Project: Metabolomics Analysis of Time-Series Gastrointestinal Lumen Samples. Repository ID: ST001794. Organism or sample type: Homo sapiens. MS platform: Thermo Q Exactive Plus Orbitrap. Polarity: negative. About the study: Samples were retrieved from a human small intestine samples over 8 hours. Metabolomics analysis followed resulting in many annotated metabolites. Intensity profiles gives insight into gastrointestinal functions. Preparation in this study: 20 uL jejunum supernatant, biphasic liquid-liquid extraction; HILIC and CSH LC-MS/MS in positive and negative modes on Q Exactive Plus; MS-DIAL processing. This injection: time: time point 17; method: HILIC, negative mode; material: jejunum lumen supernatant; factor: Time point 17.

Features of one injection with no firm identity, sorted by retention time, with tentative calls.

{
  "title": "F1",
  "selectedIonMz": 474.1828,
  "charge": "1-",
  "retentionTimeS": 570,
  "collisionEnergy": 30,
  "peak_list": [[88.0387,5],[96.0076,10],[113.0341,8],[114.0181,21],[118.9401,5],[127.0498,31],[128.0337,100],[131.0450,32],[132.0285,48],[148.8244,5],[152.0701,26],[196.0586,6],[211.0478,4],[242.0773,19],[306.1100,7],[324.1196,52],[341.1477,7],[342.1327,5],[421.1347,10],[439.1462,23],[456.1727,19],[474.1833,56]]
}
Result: Small ions: 128.0337 C5H6NO3-, 114.0181 C4H4NO3-, 88.0387 C3H6NO2-. No formula scored well. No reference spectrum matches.

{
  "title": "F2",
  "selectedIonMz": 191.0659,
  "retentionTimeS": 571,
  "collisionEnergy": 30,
  "peak_list": [[59.0123,3],[74.0231,14,"C2H4NO2-"],[85.0280,41,"C4H5O2-"],[87.0072,21,"C3H3O3-"],[87.0546,8,"C3H7N2O-"],[93.0327,9],[97.0391,15,"C4H5N2O- (loss of C2H6O4)"],[99.0547,3],[102.9474,10],[104.0335,16,"C3H6NO3- (loss of C3H5NO2)"],[109.0277,2],[111.0071,43,"C5H3O3- (loss of CH8N2O2)"],[111.0434,6],[117.0647,7,"C4H9N2O2- (loss of C2H2O3)"],[127.0383,9],[129.0175,3],[129.0651,6,"C5H9N2O2- (loss of CH2O3)"],[131.0446,100,"C4H7N2O3- (loss of C2H4O2)"],[143.0447,7,"C5H7N2O3- (loss of CH4O2)"],[161.0553,65,"C5H9N2O4- (loss of CH2O)"],[171.0280,3],[173.0435,7]]
}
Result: Composition C6H11N2O5-; not identified further. Class: Carboxylic acids and derivatives. A better scan would help confirm this. (p = 0.97) The spectrum may be mixed.

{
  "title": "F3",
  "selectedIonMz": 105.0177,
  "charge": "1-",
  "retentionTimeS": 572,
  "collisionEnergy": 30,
  "peak_list": [[72.9914,57,"C2HO3- (loss of CH4O)"],[75.0071,64,"C2H3O3- (loss of CH2O)"],[101.5022,13],[105.0177,100,"C3H5O4- precursor"]]
}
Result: Ion formula probably C3H5O4-. (p = 0.85)

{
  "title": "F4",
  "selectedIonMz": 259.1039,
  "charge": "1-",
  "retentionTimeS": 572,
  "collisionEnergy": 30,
  "peak_list": [[58.0282,5,"C2H4NO-"],[78.9574,14],[84.0440,5,"C4H6NO-"],[96.0076,46,"C4H2NO2-"],[101.0705,21,"C4H9N2O-"],[105.9537,4],[113.0340,88,"C4H5N2O2-"],[114.0178,13,"C4H4NO3-"],[115.0500,13,"C4H7N2O2-"],[127.0496,43,"C5H7N2O2-"],[128.0338,14,"C5H6NO3-"],[131.0446,4,"C4H7N2O3-"],[144.0767,12,"C5H10N3O2-"],[145.0603,83,"C5H9N2O3-"],[156.0764,30,"C6H10N3O2-"],[170.0914,4,"C7H12N3O2- (loss of C2H3NO3)"],[180.0763,6,"C8H10N3O2- (loss of CH5NO3)"],[197.1036,4,"C8H13N4O2- (loss of CH2O3)"],[198.0869,4,"C8H12N3O3- (loss of CH3NO2)"],[241.0916,5,"C9H13N4O4- (loss of H2O)"],[242.0777,39,"C9H12N3O5- (loss of NH3)"],[259.1039,100,"C9H15N4O5- precursor"]]
}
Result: Tentatively Asn-Gln, NC(=O)CCC(NC(=O)C(N)CC(N)=O)C(=O)O or a related isomer (C9H16N4O5, [M-H]-). Class: Carboxylic acids and derivatives. (p = 0.54).
Structure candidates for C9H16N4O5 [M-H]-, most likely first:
- Asn-Gln, NC(=O)CCC(NC(=O)C(N)CC(N)=O)C(=O)O (54%)
- not listed (46%)

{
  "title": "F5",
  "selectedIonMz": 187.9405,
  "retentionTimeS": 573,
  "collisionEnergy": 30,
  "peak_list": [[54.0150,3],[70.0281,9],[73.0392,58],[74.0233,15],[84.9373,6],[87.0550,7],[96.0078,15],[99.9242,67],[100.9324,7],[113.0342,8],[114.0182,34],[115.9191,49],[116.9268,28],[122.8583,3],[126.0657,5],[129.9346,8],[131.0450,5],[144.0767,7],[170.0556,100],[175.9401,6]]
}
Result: Likely metal adduct ion. (p = 0.68)

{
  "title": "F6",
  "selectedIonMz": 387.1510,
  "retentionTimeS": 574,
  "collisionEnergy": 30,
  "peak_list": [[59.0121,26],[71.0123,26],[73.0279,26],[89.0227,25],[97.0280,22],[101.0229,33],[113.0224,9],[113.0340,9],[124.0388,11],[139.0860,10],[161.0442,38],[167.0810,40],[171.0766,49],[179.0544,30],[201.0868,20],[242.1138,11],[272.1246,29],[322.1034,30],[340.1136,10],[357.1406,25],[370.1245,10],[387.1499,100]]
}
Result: Mass differences fit CH2O to 357.1406. Ranked ion formulas (unconfirmed): C15H23N4O8- 0.68. The first would be C15H24N4O8 as [M-H]-. If C15H23N4O8-: peaks explained: 370.1245 C15H20N3O8-, 357.1406 C14H21N4O7-, 340.1136 C14H18N3O7-, 322.1034 C14H16N3O6-, 201.0868 C8H13N2O4-, 171.0766 C7H11N2O3-, 167.0810 C8H11N2O2-, 139.0860 C7H11N2O-, 124.0388 C6H6NO2-, 113.0340 C4H5N2O2-, 113.0224 C5H5O3-, 101.0229 C4H5O3-, 97.0280 C5H5O2-, 89.0227 C3H5O3-, 73.0279 C3H5O2-, 71.0123 C3H3O2-. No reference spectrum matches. The spectrum may be mixed.

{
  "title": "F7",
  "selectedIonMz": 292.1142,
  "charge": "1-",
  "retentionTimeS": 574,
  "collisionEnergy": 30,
  "peak_list": [[74.0232,17,"C2H4NO2-"],[87.0547,6,"C3H7N2O-"],[104.0336,30,"C3H6NO3-"],[113.0341,5,"C4H5N2O2-"],[130.9390,3],[139.0747,3],[143.0446,22,"C5H7N2O3-"],[144.0763,37,"C5H10N3O2-"],[156.0766,33,"C6H10N3O2-"],[161.0558,15,"C5H9N2O4-"],[174.0878,4],[188.0666,20,"C6H10N3O4-"],[191.0675,4],[205.0793,3],[218.0769,100,"C7H12N3O5- (loss of C3H6O2)"],[233.1962,4],[248.0880,63],[292.1125,29,"C10H18N3O7- precursor"]]
}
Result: Ion formula probably C10H18N3O7-. (p = 0.63)

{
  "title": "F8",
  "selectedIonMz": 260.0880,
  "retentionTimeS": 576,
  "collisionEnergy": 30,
  "peak_list": [[70.0282,12,"C3H4NO-"],[96.0074,14,"C4H2NO2-"],[101.0706,24,"C4H9N2O-"],[109.0389,2],[113.0343,11,"C4H5N2O2-"],[114.0181,46,"C4H4NO3-"],[127.0498,47,"C5H7N2O2-"],[128.0345,2],[131.0448,66,"C4H7N2O3-"],[145.0603,100,"C5H9N2O3-"],[224.0662,7,"C9H10N3O4- (loss of 2 H2O)"],[242.0777,29,"C9H12N3O5- (loss of H2O)"],[260.0879,36,"C9H14N3O6- precursor"]]
}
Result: C9H14N3O6-; most likely C9H15N3O6 as [M-H]-. No structure assigned. Class: Carboxylic acids and derivatives. (p = 0.98).
Structure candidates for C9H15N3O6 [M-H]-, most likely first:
- aspartylglutamine, NC(=O)CCC(NC(=O)C(N)CC(=O)O)C(=O)O (29%)
- glu-asn, NC(=O)CC(NC(=O)C(N)CCC(=O)O)C(=O)O (13%)
- not listed (58%)

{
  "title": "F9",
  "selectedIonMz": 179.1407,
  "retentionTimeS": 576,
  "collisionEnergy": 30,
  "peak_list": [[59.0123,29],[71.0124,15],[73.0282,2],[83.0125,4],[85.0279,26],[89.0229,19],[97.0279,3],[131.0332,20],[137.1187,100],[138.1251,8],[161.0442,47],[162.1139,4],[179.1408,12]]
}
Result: No formula scored well. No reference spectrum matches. The spectrum may be mixed.

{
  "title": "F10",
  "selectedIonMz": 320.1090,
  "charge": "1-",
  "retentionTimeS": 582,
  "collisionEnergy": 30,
  "peak_list": [[74.0233,10,"C2H4NO2-"],[97.0287,6,"C5H5O2-"],[104.0337,69,"C3H6NO3-"],[110.0238,7,"C5H4NO2-"],[113.0341,9,"C4H5N2O2-"],[128.0336,100,"C5H6NO3-"],[141.0648,9,"C6H9N2O2-"],[153.0653,29,"C7H9N2O2-"],[167.0447,9,"C7H7N2O3-"],[171.0760,6,"C7H11N2O3-"],[182.8922,6],[185.0555,11,"C7H9N2O4-"],[211.0346,41,"C8H7N2O5-"],[215.0661,24,"C8H11N2O5-"],[228.0986,9],[233.0770,14,"C8H13N2O6- (loss of C3H5NO2)"],[241.0469,8],[258.1089,52,"C10H16N3O5- (loss of CH2O3)"],[272.0907,11],[285.0706,13,"C11H13N2O7- (loss of H2O + NH3)"],[302.0983,35,"C11H16N3O7- (loss of H2O)"],[320.1086,53,"C11H18N3O8- precursor"]]
}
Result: C11H18N3O8-; most likely C11H19N3O8 as [M-H]-. No structure assigned. Class: Polypeptides. A better scan would help confirm this. (p = 0.93).
Structure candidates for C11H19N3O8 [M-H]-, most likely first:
- Asp-Thr-Ser, CC(O)C(NC(=O)C(N)CC(=O)O)C(=O)NC(CO)C(=O)O (15%)
- Asp-Ser-Thr, CC(O)C(NC(=O)C(CO)NC(=O)C(N)CC(=O)O)C(=O)O (10%)
- not listed (75%)

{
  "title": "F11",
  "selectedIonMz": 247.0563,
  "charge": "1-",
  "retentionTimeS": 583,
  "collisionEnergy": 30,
  "peak_list": [[71.0122,8,"C3H3O2-"],[88.0387,17,"C3H6NO2-"],[96.0076,7,"C4H2NO2-"],[113.0341,100,"C4H5N2O2-"],[115.0025,32,"C4H3O4-"],[131.0445,5,"C4H7N2O3-"],[132.0287,75,"C4H6NO4-"],[168.0294,10,"C7H6NO4- (loss of CH5NO3)"],[185.0552,25,"C7H9N2O4- (loss of CH2O3)"],[202.8124,4],[229.0455,42,"C8H9N2O6- (loss of H2O)"]]
}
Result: Likely Aspartyl-Aspartate, NC(CC(=O)O)C(=O)NC(CC(=O)O)C(=O)O or a close isomer (C8H12N2O7, [M-H]-). Class: Carboxylic acids and derivatives. (p = 0.84).
Structure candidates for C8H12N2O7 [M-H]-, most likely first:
- Aspartyl-Aspartate, NC(CC(=O)O)C(=O)NC(CC(=O)O)C(=O)O (84%)
- 2-((S)-3-Amino-3-carboxypropanamido)succinic acid, NC(CC(=O)NC(CC(=O)O)C(=O)O)C(=O)O (5%)
- not listed (11%)

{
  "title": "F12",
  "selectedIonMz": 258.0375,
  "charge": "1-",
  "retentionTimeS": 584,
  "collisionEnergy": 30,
  "peak_list": [[78.9575,43,"O3P-"],[171.0049,100,"C3H8O6P- (loss of C3H5NO2)"],[258.0368,14,"C6H13NO8P- precursor"]]
}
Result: C6H13NO8P-; most likely C6H14NO8P as [M-H]-. No structure assigned. (p = 0.90).
Structure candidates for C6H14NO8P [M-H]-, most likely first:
- glycero-3-phosphoserine, NC(COP(=O)(O)OCC(O)CO)C(=O)O (43%)
- NC(COP(=O)(O)OC(CO)CO)C(=O)O (7%)
- Glucosamine-1P, NC1C(OP(=O)(O)O)OC(CO)C(O)C1O (7%)
- not listed (43%)

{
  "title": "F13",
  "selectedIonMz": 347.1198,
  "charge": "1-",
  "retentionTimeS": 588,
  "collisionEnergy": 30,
  "peak_list": [[74.0232,5,"C2H4NO2-"],[96.0075,13,"C4H2NO2-"],[98.0231,5,"C4H4NO2-"],[104.0339,21,"C3H6NO3-"],[114.0186,5,"C4H4NO3-"],[127.0498,26,"C5H7N2O2-"],[131.0449,13,"C4H7N2O3-"],[145.0604,100,"C5H9N2O3-"],[154.0131,16,"C6H4NO4-"],[184.0238,3],[184.0710,10,"C7H10N3O3-"],[214.0812,3],[224.0681,3],[232.0920,5,"C8H14N3O5-"],[242.0773,23],[260.0876,6],[299.0986,3],[329.1092,14,"C12H17N4O7- (loss of H2O)"],[347.1207,41,"C12H19N4O8- precursor"]]
}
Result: Composition C12H19N4O8-; not identified further. Class: Polypeptides. A better scan would help confirm this. (p = 0.98)

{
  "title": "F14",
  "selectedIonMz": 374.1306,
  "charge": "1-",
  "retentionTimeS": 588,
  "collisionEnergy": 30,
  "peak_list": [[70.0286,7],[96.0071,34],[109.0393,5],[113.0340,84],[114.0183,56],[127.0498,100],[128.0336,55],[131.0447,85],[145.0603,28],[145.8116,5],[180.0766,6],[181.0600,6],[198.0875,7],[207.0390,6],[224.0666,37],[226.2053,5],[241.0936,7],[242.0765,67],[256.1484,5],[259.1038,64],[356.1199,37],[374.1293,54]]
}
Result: Mass differences fit H2O to 356.1199. Small ions: 114.0183 C4H4NO3-, 70.0286 C3H4NO-. No formula scored well. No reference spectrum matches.

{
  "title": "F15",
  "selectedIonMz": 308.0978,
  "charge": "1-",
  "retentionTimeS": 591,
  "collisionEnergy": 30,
  "peak_list": [[87.0072,100,"C3H3O3-"],[98.0596,10,"C5H8NO-"],[99.6055,2],[170.0444,15,"C7H8NO4-"],[175.5827,2],[213.6351,2]]
}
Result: Likely N-acetylneuraminate, CC(=O)NC1C(O)CC(O)(C(=O)O)OC1C(O)C(O)CO (C11H19NO9, [M-H]-). Class: Organooxygen compounds. (p = 0.80).
Structure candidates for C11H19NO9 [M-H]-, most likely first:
- N-acetylneuraminate, CC(=O)NC1C(O)CC(O)(C(=O)O)OC1C(O)C(O)CO (80%)
- Aceneuramic acid, CC(=O)NC(C(O)CC(=O)C(=O)O)C(O)C(O)C(O)CO (8%)
- not listed (12%)
